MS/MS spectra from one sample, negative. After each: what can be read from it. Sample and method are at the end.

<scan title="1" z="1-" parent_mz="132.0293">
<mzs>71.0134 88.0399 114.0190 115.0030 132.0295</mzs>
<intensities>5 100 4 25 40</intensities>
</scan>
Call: Tentatively Aspartic acid, NC(CC(=O)O)C(=O)O (C4H7NO4, [M-H]-). Class: Carboxylic acids and derivatives. Estimated probability 0.55. RT = 0.8 min Collision energy 35.
Candidates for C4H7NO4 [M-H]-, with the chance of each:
- Aspartic acid, NC(CC(=O)O)C(=O)O (0.55)
- something else (0.45)
Annotated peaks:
- 132.0295: precursor
- 115.0030: C4H3O4- (loss of NH3)
- 88.0399: C3H6NO2- (loss of CO2)
- 71.0134: C3H3O2- (loss of CH3NO2)

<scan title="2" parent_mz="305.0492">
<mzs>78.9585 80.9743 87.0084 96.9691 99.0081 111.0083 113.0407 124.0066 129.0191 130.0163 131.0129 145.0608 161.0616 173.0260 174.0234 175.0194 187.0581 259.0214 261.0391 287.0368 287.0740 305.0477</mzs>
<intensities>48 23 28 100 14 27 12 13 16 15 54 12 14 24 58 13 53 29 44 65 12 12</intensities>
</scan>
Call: Mass differences fit H2O to 287.0368. RT = 0.8 min Collision energy 35.

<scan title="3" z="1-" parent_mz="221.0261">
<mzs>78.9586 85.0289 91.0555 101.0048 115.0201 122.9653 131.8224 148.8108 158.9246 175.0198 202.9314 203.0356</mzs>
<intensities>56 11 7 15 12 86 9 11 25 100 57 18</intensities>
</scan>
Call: Mass differences fit CH2O2 to 175.0198. RT = 0.8 min Collision energy 35.

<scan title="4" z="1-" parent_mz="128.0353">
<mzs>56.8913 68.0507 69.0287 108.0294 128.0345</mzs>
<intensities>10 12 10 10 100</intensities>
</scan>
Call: Ion formula probably C5H6NO3-. May be an in-source fragment. RT = 0.9 min Collision energy 35.

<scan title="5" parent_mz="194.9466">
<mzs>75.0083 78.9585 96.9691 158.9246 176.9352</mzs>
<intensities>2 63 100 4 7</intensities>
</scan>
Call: Reads as inorganic or metal-containing ion. Estimated probability 0.80. RT = 0.9 min Collision energy 35.

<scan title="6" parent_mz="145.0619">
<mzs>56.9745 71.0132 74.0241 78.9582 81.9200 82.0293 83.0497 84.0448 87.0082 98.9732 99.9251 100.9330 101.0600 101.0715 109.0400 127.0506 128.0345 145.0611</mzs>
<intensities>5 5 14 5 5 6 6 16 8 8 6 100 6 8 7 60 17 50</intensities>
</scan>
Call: Ion formula C5H9N2O3-; adduct and structure open. Class: Carboxylic acids and derivatives. Estimated probability 1.00. RT = 0.9 min Collision energy 35.
Annotated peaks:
- 145.0611: precursor
- 128.0345: C5H6NO3- (loss of NH3)
- 127.0506: C5H7N2O2- (loss of H2O)
- 109.0400: C5H5N2O- (loss of 2 H2O)
- 101.0715: C4H9N2O- (loss of CO2)
- 87.0082: C3H3O3- (loss of C2H6N2)
- 84.0448: C4H6NO- (loss of CH3NO2)
- 82.0293: C4H4NO- (loss of CH5NO2)
- 74.0241: C2H4NO2- (loss of C3H5NO)
- 71.0132: C3H3O2- (loss of C2H6N2O)

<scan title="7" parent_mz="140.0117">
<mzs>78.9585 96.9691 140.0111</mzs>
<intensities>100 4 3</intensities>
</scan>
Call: Likely Ethanolamine phosphate, NCCOP(=O)(O)O (C2H8NO4P, [M-H]-). Class: Organic phosphoric acids and derivatives. Estimated probability 0.85. RT = 0.9 min Collision energy 35.
Candidates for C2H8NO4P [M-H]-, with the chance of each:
- Ethanolamine phosphate, NCCOP(=O)(O)O (0.85)
- something else (0.15)
Annotated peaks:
- 140.0111: precursor
- 78.9585: O3P- metaphosphate

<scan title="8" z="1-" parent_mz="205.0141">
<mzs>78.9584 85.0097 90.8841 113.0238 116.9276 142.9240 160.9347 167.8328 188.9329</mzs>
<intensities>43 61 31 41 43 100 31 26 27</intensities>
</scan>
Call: Reads as inorganic or metal-containing ion. Estimated probability 0.80. The spectrum may be mixed. RT = 0.9 min Collision energy 35.

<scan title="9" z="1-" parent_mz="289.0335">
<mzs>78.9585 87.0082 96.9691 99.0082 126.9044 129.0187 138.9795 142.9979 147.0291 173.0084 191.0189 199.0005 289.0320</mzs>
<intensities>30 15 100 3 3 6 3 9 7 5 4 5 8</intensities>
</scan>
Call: Tentatively Sedoheptulose 7-phosphate, O=C(CO)C(O)C(O)C(O)C(O)COP(=O)(O)O (C7H15O10P, [M-H]-). Estimated probability 0.55. RT = 0.9 min Collision energy 35.
Candidates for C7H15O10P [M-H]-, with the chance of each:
- Sedoheptulose 7-phosphate, O=C(CO)C(O)C(O)C(O)C(O)COP(=O)(O)O (0.55)
- O=P(O)(O)OCC1OC(O)(CO)C(O)C(O)C1O (0.05)
- something else (0.40)
Annotated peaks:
- 289.0320: precursor
- 199.0005: C4H8O7P- (loss of C3H6O3)
- 173.0084: C6H5O6-
- 147.0291: C5H7O5-
- 142.9979: C5H3O5-
- 129.0187: C5H5O4-
- 96.9691: H2O4P-
- 87.0082: C3H3O3-
- 78.9585: O3P-

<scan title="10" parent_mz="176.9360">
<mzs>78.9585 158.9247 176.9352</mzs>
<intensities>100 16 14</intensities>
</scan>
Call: Reads as inorganic or metal-containing ion. This scan alone may not settle the call. Estimated probability 0.78. RT = 0.9 min Collision energy 35.

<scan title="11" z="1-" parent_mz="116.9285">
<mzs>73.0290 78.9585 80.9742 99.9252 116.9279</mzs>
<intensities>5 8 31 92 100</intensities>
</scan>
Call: Reads as inorganic or metal-containing ion. Estimated probability 0.80. RT = 0.9 min Collision energy 35.

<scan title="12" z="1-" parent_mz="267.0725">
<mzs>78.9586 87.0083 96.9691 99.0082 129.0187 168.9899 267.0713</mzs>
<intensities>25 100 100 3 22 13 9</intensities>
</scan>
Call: Likely deamino-beta-neuraminic acid, O=C(O)C1(O)CC(O)C(O)C(C(O)C(O)CO)O1 (C9H16O9, [M-H]-). Some main peaks are unassigned, so the spectrum may be mixed. RT = 0.9 min Collision energy 35.

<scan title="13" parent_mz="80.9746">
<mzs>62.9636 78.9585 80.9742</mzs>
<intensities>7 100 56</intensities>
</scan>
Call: Ion formula H2O3P-; adduct and structure open. May be an in-source fragment. RT = 0.9 min Collision energy 35.

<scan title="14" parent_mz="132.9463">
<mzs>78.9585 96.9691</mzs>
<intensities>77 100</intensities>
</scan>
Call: Reads as inorganic or metal-containing ion. This scan alone may not settle the call. Estimated probability 0.78. RT = 0.9 min Collision energy 35.

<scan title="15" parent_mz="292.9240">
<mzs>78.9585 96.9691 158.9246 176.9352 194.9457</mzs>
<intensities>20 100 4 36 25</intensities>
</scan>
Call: Reads as inorganic or metal-containing ion. Estimated probability 0.80. RT = 0.9 min Collision energy 35.

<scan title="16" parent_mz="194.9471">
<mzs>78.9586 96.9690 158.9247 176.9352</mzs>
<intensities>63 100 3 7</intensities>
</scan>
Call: Reads as inorganic or metal-containing ion. Estimated probability 0.80. RT = 0.9 min Collision energy 35.

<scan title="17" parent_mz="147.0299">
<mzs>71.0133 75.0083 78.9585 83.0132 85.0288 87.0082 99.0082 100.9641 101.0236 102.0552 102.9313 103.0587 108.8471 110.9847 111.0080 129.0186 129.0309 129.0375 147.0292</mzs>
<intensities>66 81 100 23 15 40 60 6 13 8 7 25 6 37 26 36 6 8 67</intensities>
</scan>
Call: Ion formula C5H7O5-; adduct and structure open. Estimated probability 0.99. RT = 0.9 min Collision energy 35.
Annotated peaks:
- 147.0292: precursor
- 129.0186: C5H5O4- (loss of H2O)
- 111.0080: C5H3O3- (loss of 2 H2O)
- 101.0236: C4H5O3- (loss of CH2O2)
- 99.0082: C4H3O3- (loss of CH4O2)
- 87.0082: C3H3O3- (loss of C2H4O2)
- 85.0288: C4H5O2- (loss of CH2O3)
- 83.0132: C4H3O2- (loss of CH2O2 + H2O)
- 75.0083: C2H3O3- (loss of C3H4O2)
- 71.0133: C3H3O2- (loss of C2H4O3)

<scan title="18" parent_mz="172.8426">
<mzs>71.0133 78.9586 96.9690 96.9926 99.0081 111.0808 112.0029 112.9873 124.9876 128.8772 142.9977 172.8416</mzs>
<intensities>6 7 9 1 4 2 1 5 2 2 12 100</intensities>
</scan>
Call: Reads as inorganic or metal-containing ion. This scan alone may not settle the call. Estimated probability 0.78. RT = 0.9 min Collision energy 35.

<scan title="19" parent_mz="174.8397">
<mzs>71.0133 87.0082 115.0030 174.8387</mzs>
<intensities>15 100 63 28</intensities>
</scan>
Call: Unknown. The spectrum may be mixed. RT = 1.0 min Collision energy 35.

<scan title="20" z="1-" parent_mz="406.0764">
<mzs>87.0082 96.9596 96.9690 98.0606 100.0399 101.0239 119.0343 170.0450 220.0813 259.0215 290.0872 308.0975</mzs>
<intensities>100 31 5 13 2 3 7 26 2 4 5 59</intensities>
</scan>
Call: Mass differences fit H3PO4 to 308.0975. RT = 1.0 min Collision energy 35.

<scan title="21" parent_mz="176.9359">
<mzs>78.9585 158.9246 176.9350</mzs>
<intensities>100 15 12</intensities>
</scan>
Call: Reads as inorganic or metal-containing ion. This scan alone may not settle the call. Estimated probability 0.78. RT = 1.0 min Collision energy 35.

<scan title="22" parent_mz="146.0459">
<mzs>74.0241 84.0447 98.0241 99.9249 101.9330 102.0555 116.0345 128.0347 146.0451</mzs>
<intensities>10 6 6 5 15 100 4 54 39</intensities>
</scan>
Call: Tentatively glutamic acid, NC(CCC(=O)O)C(=O)O (C5H9NO4, [M-H]-). Class: Carboxylic acids and derivatives. This scan alone may not settle the call. Estimated probability 0.57. RT = 1.0 min Collision energy 35.
Candidates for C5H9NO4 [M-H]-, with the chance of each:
- glutamic acid, NC(CCC(=O)O)C(=O)O (0.57)
- 3-(Carboxymethylamino)propanoic acid, O=C(O)CCNCC(=O)O (0.07)
- N-lactoyl-Glycine, CC(O)C(=O)NCC(=O)O (0.05)
- something else (0.31)
Annotated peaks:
- 146.0451: precursor
- 128.0347: C5H6NO3- (loss of H2O)
- 102.0555: C4H8NO2- (loss of CO2)
- 98.0241: C4H4NO2- (loss of CH4O2)
- 84.0447: C4H6NO- (loss of CH2O3)
- 74.0241: C2H4NO2- (loss of C3H4O2)

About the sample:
Source: Homo sapiens
MS platform: Thermo Fusion Tribrid Orbitrap
Preparation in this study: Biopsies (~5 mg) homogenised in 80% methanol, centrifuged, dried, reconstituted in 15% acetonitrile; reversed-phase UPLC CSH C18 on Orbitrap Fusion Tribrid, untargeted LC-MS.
Treatment: after FMT-AID
Clinical group: ulcerative colitis
Material: colon biopsy
This injection: chromatography: Reversed phase; ACQUITY UPLC CSH C18 (100 x 1 mm, 1.7 um); factor: Post-FMT
Study: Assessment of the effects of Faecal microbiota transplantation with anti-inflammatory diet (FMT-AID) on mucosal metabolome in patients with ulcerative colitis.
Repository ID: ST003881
